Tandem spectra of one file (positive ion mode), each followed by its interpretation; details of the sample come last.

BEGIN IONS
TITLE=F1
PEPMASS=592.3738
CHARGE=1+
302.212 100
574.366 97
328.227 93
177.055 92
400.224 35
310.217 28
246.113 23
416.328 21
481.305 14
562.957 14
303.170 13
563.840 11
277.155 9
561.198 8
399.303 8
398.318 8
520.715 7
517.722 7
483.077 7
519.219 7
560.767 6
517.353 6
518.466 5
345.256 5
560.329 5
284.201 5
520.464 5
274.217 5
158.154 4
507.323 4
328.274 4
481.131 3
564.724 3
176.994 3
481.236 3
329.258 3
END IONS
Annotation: Ranked ion formulas (unconfirmed): C35H50N3O5+ (score 0.77, explains 79%). Assuming C35H50N3O5+: fragments: 574.366 C35H48N3O4+, 507.323 C31H43N2O4+, 481.305 C29H41N2O4+, 416.328 C25H42N3O2+, 400.224 C22H30N3O4+, 399.303 C30H39+, 398.318 C25H40N3O+, 328.227 C21H30NO2+, 310.217 C21H28NO+, 303.170 C17H23N2O3+, 302.212 C19H28NO2+, 284.201 C19H26NO+, 277.155 C15H21N2O3+, 274.217 C18H28NO+, 246.113 C14H16NO3+, 177.055 C10H9O3+, 158.154 C9H20NO+. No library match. Eluted at 57.5 min. Energy setting: 35.

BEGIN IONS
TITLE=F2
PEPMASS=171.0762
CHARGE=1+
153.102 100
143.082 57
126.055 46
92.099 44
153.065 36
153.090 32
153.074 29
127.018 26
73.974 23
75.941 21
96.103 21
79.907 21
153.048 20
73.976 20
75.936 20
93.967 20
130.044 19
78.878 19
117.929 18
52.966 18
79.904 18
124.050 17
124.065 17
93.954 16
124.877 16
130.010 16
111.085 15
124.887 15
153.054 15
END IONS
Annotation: Tentative composition C7H11N2O3+. Much of the strong signal is not assigned to this ion. Eluted at 57.9 min. Energy setting: 35.

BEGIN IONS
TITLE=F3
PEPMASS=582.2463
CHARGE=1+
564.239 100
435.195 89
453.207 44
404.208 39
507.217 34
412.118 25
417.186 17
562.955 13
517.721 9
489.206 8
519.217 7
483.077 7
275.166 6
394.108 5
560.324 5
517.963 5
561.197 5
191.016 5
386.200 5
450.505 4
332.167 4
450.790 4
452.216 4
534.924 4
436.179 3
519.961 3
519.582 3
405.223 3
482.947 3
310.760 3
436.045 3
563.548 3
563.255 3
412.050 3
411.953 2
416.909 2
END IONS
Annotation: Ranked ion formulas (unconfirmed): C35H36NO7+ (score 0.27, explains 72%). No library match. Eluted at 58.1 min. Energy setting: 35.

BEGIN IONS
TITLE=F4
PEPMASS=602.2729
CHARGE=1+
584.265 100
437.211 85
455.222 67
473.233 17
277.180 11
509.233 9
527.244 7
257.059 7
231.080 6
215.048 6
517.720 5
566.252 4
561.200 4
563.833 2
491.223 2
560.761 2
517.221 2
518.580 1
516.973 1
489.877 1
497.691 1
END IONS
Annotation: Mass differences fit C5H7NO3 to 473.233. Ranked ion formulas (unconfirmed): C35H40NO8+ (score 0.41, explains 84%). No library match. Eluted at 58.4 min. Energy setting: 35.

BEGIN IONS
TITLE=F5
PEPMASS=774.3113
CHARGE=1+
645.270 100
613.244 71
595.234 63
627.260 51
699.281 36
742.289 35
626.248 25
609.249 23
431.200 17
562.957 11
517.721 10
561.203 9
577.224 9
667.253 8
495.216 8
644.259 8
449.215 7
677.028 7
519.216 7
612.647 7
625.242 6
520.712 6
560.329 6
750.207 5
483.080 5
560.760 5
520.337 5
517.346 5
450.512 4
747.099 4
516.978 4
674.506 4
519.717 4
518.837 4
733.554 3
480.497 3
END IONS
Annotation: Mass differences fit C2H5NO2 to 699.281, C5H7NO3 to 645.270. No confident formula. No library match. Eluted at 58.4 min. Energy setting: 35.

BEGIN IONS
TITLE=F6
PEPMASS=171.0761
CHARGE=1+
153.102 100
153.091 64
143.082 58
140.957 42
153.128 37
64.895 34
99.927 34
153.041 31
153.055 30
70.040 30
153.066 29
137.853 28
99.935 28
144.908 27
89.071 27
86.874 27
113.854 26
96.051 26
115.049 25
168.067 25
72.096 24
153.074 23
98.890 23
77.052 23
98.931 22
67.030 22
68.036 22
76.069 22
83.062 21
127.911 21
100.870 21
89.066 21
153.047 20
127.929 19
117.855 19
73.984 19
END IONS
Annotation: Tentative composition C7H11N2O3+. Much of the strong signal is not assigned to this ion. Eluted at 58.9 min. Energy setting: 35.

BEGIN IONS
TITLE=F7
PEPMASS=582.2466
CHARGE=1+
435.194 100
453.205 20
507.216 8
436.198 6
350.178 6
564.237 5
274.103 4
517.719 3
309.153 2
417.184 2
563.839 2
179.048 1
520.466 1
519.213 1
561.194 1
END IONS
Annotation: Mass differences fit C5H7NO3 to 453.205. Ranked ion formulas (unconfirmed): C27H40N3O9S+ (score 0.10, explains 84%). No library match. Eluted at 59.0 min. Energy setting: 35.

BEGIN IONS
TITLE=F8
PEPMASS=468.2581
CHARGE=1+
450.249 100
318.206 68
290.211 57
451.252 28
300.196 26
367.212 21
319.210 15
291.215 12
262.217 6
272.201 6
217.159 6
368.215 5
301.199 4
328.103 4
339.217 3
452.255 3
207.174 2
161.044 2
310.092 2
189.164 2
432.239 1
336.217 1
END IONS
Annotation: Mass differences fit H2O to 450.249. No confident formula. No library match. Eluted at 59.0 min. Energy setting: 35.

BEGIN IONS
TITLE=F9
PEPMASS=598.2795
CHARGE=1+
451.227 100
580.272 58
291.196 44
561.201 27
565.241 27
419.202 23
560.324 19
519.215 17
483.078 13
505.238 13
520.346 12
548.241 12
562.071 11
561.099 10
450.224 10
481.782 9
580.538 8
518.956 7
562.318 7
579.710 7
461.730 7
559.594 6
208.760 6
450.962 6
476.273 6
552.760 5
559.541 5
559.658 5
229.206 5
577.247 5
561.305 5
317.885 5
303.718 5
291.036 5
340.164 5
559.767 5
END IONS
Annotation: Ranked ion formulas (unconfirmed): C36H40NO7+ (score 0.74, explains 47%). Assuming C36H40NO7+: fragment formulas: 580.272 C36H38NO6+, 548.241 C35H34NO5+, 519.215 C34H31O5+, 505.238 C34H33O4+, 451.227 C31H31O3+, 419.202 C30H27O2+, 291.196 C18H27O3+. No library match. Eluted at 59.1 min. Energy setting: 35.

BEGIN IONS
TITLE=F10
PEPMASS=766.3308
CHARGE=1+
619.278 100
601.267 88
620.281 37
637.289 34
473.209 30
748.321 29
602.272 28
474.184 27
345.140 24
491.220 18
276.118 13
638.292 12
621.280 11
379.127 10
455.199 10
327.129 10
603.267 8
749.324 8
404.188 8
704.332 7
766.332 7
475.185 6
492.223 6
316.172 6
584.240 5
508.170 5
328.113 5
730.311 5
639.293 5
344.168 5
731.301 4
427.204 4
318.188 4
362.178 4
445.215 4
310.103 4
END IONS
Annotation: Mass differences fit H2O to 748.321, C5H7NO3 to 637.289. No confident formula. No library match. Eluted at 59.2 min. Energy setting: 35.

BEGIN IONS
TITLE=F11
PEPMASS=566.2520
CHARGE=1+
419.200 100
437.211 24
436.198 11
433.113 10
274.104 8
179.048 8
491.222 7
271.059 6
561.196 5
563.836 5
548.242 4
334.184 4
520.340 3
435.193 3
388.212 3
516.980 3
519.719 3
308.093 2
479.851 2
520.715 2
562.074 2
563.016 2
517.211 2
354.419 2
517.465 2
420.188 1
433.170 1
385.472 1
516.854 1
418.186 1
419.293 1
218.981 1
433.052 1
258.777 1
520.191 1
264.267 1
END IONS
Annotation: Mass differences fit C5H7NO3 to 437.211. Ranked ion formulas (unconfirmed): C27H40N3O8S+ (score 0.12, explains 71%). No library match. Eluted at 59.4 min. Energy setting: 35.

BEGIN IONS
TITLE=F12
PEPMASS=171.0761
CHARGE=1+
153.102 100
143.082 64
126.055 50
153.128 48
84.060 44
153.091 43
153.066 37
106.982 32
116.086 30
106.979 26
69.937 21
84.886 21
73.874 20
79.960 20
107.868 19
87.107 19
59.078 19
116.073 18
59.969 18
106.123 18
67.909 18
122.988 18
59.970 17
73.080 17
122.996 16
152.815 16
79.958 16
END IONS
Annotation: Mass differences fit H2O to 153.066, CO to 143.082, CH3NO to 126.055. No confident formula. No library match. Eluted at 59.9 min. Energy setting: 35.

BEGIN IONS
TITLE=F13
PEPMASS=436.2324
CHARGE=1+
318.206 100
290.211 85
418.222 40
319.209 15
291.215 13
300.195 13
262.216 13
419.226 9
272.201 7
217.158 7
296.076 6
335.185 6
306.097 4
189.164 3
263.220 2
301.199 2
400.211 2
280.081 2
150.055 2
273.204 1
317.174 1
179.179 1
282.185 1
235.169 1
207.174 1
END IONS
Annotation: Tentative composition C23H34NO7+. Eluted at 60.1 min. Energy setting: 35.
Peak assignments: 217.158: C15H21O+; 262.216: C17H28NO+; 272.201: C18H26NO+; 290.211: C18H28NO2+; 296.076: C13H14NO7+; 300.195: C19H26NO2+; 306.097: C15H16NO6+; 318.206: C19H28NO3+; 335.185: C19H27O5+; 418.222: C23H32NO6+ loss of H2O

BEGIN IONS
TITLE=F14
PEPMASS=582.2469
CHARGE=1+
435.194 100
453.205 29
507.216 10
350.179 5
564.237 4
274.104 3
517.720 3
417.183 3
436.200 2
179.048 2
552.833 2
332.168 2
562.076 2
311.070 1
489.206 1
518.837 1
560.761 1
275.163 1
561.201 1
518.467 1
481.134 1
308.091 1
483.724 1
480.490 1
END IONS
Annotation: Mass differences fit C5H7NO3 to 453.205. Ranked ion formulas (unconfirmed): C27H40N3O9S+ (score 0.34, explains 79%). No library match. Eluted at 60.2 min. Energy setting: 35.

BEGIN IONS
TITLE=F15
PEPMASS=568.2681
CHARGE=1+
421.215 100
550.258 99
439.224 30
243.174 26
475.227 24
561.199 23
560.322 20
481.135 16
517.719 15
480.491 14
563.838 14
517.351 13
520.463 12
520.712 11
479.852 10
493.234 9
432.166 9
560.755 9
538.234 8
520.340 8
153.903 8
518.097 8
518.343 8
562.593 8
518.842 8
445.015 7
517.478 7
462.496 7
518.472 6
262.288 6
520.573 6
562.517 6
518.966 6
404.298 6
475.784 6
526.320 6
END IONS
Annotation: Mass differences fit H2O to 550.258, C5H7NO3 to 439.224. Ranked ion formulas (unconfirmed): C27H42N3O8S+ (score 0.10, explains 47%). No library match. Eluted at 60.3 min. Energy setting: 35.

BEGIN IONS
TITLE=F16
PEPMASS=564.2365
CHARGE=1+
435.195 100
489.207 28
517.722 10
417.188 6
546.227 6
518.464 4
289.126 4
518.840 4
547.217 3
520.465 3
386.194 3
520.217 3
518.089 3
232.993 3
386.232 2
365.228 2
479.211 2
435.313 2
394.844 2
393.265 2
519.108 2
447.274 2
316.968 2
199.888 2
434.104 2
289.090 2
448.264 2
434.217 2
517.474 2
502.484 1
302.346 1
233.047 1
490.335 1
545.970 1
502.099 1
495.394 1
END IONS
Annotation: Mass differences fit C5H7NO3 to 435.195. Ranked ion formulas (unconfirmed): C21H39N3NaO13+ (score 0.25, explains 62%); C27H38N3O8S+ (score 0.13, explains 65%). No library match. Eluted at 60.5 min. Energy setting: 35.

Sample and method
Listed for the study as a whole: Petroselinum crispum, blank sample
Mass spectrometer: LTQ-FT (Thermo Fisher Scientific)
Run details: treatment: cultivation shelf grown; organism: Petroselinum crispum; cultivar: Paramount; tissue: root
Study: LC-MS analysis of parsley
